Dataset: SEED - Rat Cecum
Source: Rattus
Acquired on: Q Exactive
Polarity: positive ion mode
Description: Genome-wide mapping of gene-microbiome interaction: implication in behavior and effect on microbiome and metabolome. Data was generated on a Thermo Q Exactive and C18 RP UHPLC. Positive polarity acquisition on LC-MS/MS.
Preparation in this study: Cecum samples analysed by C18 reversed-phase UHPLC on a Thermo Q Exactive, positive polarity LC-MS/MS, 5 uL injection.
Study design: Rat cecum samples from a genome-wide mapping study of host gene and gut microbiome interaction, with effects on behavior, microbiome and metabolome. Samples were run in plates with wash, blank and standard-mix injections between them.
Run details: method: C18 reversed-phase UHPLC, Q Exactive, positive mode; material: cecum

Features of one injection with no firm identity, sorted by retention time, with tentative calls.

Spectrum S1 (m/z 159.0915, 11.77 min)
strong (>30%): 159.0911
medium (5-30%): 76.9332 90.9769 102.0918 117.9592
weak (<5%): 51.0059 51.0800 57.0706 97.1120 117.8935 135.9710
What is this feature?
Likely inorganic or metal-containing ion.

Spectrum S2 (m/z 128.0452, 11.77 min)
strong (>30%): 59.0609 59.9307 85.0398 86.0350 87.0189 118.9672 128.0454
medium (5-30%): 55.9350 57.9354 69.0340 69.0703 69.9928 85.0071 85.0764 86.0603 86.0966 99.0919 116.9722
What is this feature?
Best ion formula, uncertain: C4H6N3O2+.

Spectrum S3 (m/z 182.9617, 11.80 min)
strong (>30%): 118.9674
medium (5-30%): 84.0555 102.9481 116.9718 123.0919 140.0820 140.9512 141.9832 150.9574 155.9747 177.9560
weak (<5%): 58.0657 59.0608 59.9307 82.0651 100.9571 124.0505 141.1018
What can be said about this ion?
Likely inorganic or metal-containing ion. A better scan would help confirm this.

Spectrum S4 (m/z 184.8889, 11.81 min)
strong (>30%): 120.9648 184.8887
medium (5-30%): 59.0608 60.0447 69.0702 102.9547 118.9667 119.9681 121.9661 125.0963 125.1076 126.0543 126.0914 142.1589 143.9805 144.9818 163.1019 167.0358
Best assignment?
Likely inorganic or metal-containing ion. A better scan would help confirm this.

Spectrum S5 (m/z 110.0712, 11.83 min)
strong (>30%): 110.0713 [C5H8N3+ (precursor)]
medium (5-30%): 69.0450 [C3H5N2+] 70.0654 [C4H8N+] 87.0040
weak (<5%): 68.0497 [C4H6N+] 72.9373 77.9989 83.0604 [C4H7N2+] 88.0042 93.0447 [C5H5N2+] 96.0092 97.0095
What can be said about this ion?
Composition C5H8N3+; not identified further.

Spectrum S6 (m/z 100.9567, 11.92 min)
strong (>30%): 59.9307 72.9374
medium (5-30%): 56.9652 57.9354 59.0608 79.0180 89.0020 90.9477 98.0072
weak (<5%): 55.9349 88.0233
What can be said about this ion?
Likely inorganic or metal-containing ion.

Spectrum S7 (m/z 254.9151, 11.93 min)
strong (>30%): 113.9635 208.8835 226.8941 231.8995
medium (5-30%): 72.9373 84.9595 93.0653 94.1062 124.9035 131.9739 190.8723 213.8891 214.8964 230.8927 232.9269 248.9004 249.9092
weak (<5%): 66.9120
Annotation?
Likely inorganic or metal-containing ion.

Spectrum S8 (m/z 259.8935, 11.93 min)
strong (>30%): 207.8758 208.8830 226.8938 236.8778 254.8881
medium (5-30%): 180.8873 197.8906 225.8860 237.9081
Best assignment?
Likely inorganic or metal-containing ion.

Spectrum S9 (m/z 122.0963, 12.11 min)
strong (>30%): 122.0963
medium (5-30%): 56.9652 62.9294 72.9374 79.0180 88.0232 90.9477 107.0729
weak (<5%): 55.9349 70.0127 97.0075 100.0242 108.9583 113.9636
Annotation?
Best ion formula, uncertain: C8H12N+. This spectrum alone may not be enough to confirm it.
